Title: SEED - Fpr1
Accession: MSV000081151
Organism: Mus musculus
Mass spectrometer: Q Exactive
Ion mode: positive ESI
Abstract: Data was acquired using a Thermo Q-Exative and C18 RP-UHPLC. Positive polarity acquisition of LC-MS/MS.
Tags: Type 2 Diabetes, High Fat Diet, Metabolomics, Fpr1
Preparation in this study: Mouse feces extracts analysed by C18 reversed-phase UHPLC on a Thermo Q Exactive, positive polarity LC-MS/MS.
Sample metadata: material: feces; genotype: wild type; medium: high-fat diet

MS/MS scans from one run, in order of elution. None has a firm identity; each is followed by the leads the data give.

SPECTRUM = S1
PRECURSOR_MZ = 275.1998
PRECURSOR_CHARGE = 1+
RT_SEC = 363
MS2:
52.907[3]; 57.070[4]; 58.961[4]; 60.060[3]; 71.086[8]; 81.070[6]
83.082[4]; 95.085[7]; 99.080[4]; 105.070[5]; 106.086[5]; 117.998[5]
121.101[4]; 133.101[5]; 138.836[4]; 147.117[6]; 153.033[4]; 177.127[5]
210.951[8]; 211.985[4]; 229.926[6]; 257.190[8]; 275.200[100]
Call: Tentative composition C18H27O2+.
Fragment ions: 57.070: C4H9+ | 71.086: C5H11+ | 81.070: C6H9+ | 95.085: C7H11+ | 99.080: C6H11O+ | 105.070: C8H9+ | 121.101: C9H13+ | 133.101: C10H13+ | 147.117: C11H15+ | 177.127: C12H17O+ (loss of C6H10O) | 257.190: C18H25O+ (loss of H2O) | 275.200: C18H27O2+ precursor

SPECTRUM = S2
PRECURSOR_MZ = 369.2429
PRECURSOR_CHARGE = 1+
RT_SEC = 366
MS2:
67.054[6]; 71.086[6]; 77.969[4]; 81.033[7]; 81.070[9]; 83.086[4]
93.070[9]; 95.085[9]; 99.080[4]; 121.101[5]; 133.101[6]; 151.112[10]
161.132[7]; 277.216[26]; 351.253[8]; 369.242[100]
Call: Formula candidates: C24H33O3+, score 0.75. Under C24H33O3+: fragment formulas: 277.216 C18H29O2+, 161.132 C12H17+, 151.112 C10H15O+, 133.101 C10H13+, 121.101 C9H13+, 99.080 C6H11O+, 95.085 C7H11+, 93.070 C7H9+, 83.086 C6H11+, 81.070 C6H9+, 81.033 C5H5O+, 71.086 C5H11+, 67.054 C5H7+.

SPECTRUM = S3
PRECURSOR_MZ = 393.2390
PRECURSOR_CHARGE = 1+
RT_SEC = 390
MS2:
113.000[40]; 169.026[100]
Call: Tentative composition C19H38O6P+. This ion alone may not settle the call.
Fragment ions: 113.000: CH6O4P+ | 169.026: C4H10O5P+

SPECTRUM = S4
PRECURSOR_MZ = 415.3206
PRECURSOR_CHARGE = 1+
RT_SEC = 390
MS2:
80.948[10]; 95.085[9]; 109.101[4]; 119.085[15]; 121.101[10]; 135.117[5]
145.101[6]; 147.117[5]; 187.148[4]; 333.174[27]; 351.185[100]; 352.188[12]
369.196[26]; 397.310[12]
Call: Tentative composition C27H43O3+. Some main peaks are unassigned, so the spectrum may be mixed.

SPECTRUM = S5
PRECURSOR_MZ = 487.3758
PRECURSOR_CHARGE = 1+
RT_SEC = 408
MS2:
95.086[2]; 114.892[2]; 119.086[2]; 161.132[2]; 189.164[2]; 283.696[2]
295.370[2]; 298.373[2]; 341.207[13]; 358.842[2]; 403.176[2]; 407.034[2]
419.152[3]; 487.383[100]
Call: Small ions: 119.086 C9H11+, 95.086 C7H11+.

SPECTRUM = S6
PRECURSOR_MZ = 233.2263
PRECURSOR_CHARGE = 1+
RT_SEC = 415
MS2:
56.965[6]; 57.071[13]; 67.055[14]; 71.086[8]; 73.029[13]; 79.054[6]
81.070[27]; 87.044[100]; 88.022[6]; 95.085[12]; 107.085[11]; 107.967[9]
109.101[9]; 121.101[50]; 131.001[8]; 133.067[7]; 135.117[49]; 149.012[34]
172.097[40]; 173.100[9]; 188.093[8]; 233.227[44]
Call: The ion is C17H29+. This scan alone may not settle the call.

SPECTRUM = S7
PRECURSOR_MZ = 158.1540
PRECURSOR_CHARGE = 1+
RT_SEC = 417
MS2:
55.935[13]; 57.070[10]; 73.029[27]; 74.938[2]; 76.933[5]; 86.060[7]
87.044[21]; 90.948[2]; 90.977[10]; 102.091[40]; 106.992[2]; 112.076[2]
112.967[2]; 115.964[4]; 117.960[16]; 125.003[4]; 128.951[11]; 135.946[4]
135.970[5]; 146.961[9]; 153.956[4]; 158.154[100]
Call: Ion C9H20NO+, likely [M+H]+ of C9H19NO; structure open.

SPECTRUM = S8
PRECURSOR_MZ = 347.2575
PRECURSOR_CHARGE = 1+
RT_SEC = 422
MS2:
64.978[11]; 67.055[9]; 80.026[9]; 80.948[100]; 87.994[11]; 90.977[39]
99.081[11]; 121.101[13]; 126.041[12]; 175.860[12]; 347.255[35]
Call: Tentative composition C22H35O3+.
